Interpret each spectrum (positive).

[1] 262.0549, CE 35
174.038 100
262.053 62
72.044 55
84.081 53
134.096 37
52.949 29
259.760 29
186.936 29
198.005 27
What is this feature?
Ion formula C8H9N5NaO4+; adduct and structure open. This ion alone may not settle the call. RT 506 s.

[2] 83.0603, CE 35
42.034 100 C2H4N+ (loss of C2H3N)
83.060 11 C4H7N2+ (precursor)
56.049 2
Best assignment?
Ion formula C4H7N2+; adduct and structure open. RT 503 s.

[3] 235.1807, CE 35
86.096 100 C5H12N+ (loss of C9H11NO)
58.065 4 C3H8N+ (loss of C11H15NO)
235.180 2 C14H23N2O+ (precursor)
What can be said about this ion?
Ion C14H23N2O+, likely [M+H]+ of C14H22N2O; structure open. RT 506 s.

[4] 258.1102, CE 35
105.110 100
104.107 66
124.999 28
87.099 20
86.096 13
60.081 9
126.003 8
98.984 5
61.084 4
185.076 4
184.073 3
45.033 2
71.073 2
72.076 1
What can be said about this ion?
Ion formula C8H21NO6P+; adduct and structure open. Some main peaks are unassigned, so the spectrum may be mixed. RT 508 s.

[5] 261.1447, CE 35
86.096 100 C5H12N+ (loss of C6H9NO5)
84.044 73 C4H6NO+ (loss of C7H15NO4)
132.101 34 C6H14NO2+ (loss of C5H7NO3)
130.049 9 C5H8NO3+ (loss of C6H13NO2)
198.112 3
86.060 3
56.049 3
142.049 3
244.118 2
114.055 2
176.107 2
161.083 2
206.761 2
114.945 2
153.806 1
Annotation?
[M+H]+ of C11H20N2O5; a weak lead is 2-[[(4S)-4-amino-4-carboxybutanoyl]amino]hexanoic acid, CCCCC(NC(=O)CCC(N)C(=O)O)C(=O)O or something close to it. RT 502 s.
Possible structures for C11H20N2O5 [M+H]+ (probability): gamma-Glutamylleucine, CC(C)CC(NC(=O)CCC(N)C(=O)O)C(=O)O: 0.30 | gamma-Glu-Ile, CCC(C)C(NC(=O)CCC(N)C(=O)O)C(=O)O: 0.15 | 2-[[(4S)-4-amino-4-carboxybutanoyl]amino]hexanoic acid, CCCCC(NC(=O)CCC(N)C(=O)O)C(=O)O: 0.08 | something else: 0.47

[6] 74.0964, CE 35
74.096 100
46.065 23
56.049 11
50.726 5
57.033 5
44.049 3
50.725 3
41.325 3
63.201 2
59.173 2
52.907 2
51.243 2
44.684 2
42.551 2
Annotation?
Ion formula C4H12N+; adduct and structure open. RT 503 s.

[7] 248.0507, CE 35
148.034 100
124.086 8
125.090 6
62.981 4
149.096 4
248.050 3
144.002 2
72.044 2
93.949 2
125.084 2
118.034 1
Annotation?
Candidate ion formulas, none certain: C10H15ClNO2S+ 0.22. RT 502 s.

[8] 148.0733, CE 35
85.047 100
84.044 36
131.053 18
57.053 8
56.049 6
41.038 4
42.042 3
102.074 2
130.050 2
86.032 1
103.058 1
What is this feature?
Low-mass fragments fit 84.044 C4H6NO+, 56.049 C3H6N+. Possible markers: 84.044 (glutamate or glutamine fragment). The spectrum may be mixed. RT 509 s.

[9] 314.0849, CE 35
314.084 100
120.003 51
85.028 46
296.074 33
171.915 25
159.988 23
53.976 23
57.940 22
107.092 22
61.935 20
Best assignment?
Tentative composition C11H17NNaO8+. RT 501 s.

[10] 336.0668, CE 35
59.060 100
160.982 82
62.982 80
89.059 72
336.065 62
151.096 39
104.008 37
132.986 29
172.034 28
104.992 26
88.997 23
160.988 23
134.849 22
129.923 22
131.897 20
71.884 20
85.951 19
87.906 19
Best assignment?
Mass differences fit C8H13NO5 to 132.986. Low-mass fragments fit 89.059 C4H9O2+, 59.060 C2H7N2+. Possible markers: 89.059 (polyethylene glycol unit). RT 502 s.

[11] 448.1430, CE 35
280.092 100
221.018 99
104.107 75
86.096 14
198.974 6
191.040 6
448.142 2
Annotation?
Low-mass fragments fit 104.107 C5H14NO+, 86.096 C5H12N+. Possible markers: 104.107 (choline). RT 508 s.

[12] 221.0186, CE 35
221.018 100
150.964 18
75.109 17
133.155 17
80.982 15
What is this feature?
Ion formula C5H11NaO6P+; adduct and structure open. Possibly formed in the source. RT 509 s.

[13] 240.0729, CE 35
152.056 100 C5H6N5O+ (loss of C3H4O3)
135.030 18 C5H3N4O+ (loss of C3H7NO3)
116.971 16
153.040 13 C5H5N4O2+ (loss of C3H5NO2)
110.034 9 C4H4N3O+ (loss of C4H6N2O3)
45.033 8 C2H5O+ (loss of C6H5N5O3)
157.974 8
73.028 7 C3H5O2+ (loss of C5H5N5O2)
98.961 7
140.045 5 C5H6N3O2+ (loss of C3H4N2O2)
175.985 4
89.059 3
134.958 3
98.975 3
59.049 3
109.051 3
57.935 3
89.023 3
Annotation?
[M+H]+ of C8H9N5O4; probably 9-Carboxymethoxymethylguanine, Nc1nc2c(ncn2COCC(=O)O)c(=O)[nH]1 or a near isomer. RT 506 s.
Possible structures for C8H9N5O4 [M+H]+ (probability): 9-Carboxymethoxymethylguanine, Nc1nc2c(ncn2COCC(=O)O)c(=O)[nH]1: 0.33 | something else: 0.67

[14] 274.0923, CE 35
121.028 100 C7H5O2+ (loss of C4H11NO5)
60.044 22 C2H6NO+
151.038 14 C8H7O3+ (loss of C3H9NO4)
167.033 13 C8H7O4+ (loss of C3H9NO3)
120.044 11 C7H6NO+ (loss of C4H10O6)
122.060 10 C7H8NO+ (loss of C4H8O6)
106.065 9 C7H8N+ (loss of C4H8O7)
136.039 9 C7H6NO2+ (loss of C4H10O5)
123.044 8 C7H7O2+ (loss of C4H9NO5)
68.049 8 C4H6N+
81.033 8 C5H5O+ (loss of C6H11NO6)
103.039 8 C4H7O3+ (loss of C7H9NO4)
96.044 8 C5H6NO+ (loss of C6H10O6)
95.049 7 C6H7O+ (loss of C5H9NO6)
125.023 7 C6H5O3+ (loss of C5H11NO4)
109.028 7 C6H5O2+ (loss of C5H11NO5)
67.054 7 C5H7+
110.060 7 C6H8NO+ (loss of C5H8O6)
Identity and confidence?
[M+H-H2O]+ of C11H17NO8; a weak lead is 5-N-Acetyl-2-deoxy-2,3-didehydro-neuraminic acid, CC(=O)NC1C(O)C=C(C(=O)O)OC1C(O)C(O)CO or something close to it. RT 501 s.
Possible structures (probability): 5-N-Acetyl-2-deoxy-2,3-didehydro-neuraminic acid, CC(=O)NC1C(O)C=C(C(=O)O)OC1C(O)C(O)CO as [M+H-H2O]+: 0.38 | N-acetylneuraminate, CC(=O)NC1C(O)CC(O)(C(=O)O)OC1C(O)C(O)CO as [M+H-2H2O]+: 0.27 | CC(=O)NC1C2CC(O)(OC1C(O)C(O)CO)C(=O)O2 as [M+H-H2O]+: 0.06 | CC1=NC2C(C=C(C(=O)O)OC2C(O)C(O)CO)O1 as [M+H]+: 0.06 | something else: 0.23

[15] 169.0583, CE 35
151.047 100 C5H8N2NaO2+ (loss of H2O)
152.031 37 C5H7NNaO3+ (loss of NH3)
169.058 12 C5H10N2NaO3+ (precursor)
124.036 9 C4H7NNaO2+ (loss of CH3NO)
81.044 2
113.072 2
Which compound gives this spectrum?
Likely Glutamine, NC(=O)CCC(N)C(=O)O (C5H10N2O3, [M+Na]+). Class: Carboxylic acids and derivatives. RT 508 s.
Possible structures for C5H10N2O3 [M+Na]+ (probability): Glutamine, NC(=O)CCC(N)C(=O)O: 0.81 | something else: 0.19

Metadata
Species: Homo sapiens
Acquired on: Thermo Orbitrap Fusion Lumos Tribrid
Clinical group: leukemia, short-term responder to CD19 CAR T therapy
Material: bone marrow serum
Treatment: CD19 CAR T cell therapy
Method: HILIC positive
Time: day 28 after CAR T infusion
Run details: outcome: Short term responders
Title: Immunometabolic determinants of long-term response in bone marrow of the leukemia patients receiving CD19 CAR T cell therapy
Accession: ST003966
